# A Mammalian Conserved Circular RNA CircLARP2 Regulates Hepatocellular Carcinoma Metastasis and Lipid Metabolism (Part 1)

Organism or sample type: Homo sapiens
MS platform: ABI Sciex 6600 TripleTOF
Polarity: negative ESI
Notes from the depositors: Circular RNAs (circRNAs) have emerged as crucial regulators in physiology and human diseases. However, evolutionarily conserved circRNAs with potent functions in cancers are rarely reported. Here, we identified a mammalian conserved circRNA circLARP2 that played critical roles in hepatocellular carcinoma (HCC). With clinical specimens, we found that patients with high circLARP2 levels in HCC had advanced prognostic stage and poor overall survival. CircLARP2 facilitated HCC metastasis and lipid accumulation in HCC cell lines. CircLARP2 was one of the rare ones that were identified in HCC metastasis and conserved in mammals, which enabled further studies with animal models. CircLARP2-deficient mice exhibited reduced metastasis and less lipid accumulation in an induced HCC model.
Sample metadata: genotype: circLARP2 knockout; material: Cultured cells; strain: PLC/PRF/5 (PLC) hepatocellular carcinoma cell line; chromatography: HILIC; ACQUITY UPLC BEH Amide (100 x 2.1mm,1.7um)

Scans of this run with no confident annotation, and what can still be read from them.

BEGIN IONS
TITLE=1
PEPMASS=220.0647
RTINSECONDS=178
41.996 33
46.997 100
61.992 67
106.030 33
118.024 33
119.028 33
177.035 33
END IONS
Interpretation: Composition C8H14NO4S-; not identified further. A better scan would help confirm this. Some main peaks are unassigned, so the spectrum may be mixed.

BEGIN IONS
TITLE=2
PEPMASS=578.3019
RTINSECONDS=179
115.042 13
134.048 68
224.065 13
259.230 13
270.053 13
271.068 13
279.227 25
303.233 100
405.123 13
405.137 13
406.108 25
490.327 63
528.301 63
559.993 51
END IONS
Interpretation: Tentative composition C28H50ClNO7P-. A better scan would help confirm this.

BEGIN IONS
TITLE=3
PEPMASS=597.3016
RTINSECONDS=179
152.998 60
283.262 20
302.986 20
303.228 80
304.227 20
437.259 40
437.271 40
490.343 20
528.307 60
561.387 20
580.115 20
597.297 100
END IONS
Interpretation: Candidate ion formulas, none certain: C33H45N2O6S- 0.09.

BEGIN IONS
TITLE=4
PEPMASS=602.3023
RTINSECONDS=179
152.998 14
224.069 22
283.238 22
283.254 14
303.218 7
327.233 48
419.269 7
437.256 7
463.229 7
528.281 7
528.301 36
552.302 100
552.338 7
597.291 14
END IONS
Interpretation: Tentative composition C30H50ClNO7P-. A better scan would help confirm this.

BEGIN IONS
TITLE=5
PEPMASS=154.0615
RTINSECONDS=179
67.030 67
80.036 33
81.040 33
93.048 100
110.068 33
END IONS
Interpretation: Tentative composition C6H8N3O2-. Some main peaks are unassigned, so the spectrum may be mixed.

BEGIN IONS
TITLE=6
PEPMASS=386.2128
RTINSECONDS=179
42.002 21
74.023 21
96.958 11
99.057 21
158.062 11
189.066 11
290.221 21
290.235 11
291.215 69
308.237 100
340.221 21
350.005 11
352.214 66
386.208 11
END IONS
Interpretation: Tentative composition C18H32N3O4S-. A better scan would help confirm this.

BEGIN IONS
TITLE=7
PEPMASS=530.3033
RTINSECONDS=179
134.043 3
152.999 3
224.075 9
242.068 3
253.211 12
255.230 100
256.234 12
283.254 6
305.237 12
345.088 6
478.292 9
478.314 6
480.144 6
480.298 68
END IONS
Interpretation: Composition C24H50ClNO7P-; not identified further. A better scan would help confirm this.

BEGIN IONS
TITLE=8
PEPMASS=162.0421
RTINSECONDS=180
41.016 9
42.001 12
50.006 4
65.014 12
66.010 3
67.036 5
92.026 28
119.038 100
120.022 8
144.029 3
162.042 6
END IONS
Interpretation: Tentative composition C6H4N5O-. Another ion of the same compound would help confirm this. Some main peaks are unassigned, so the spectrum may be mixed.
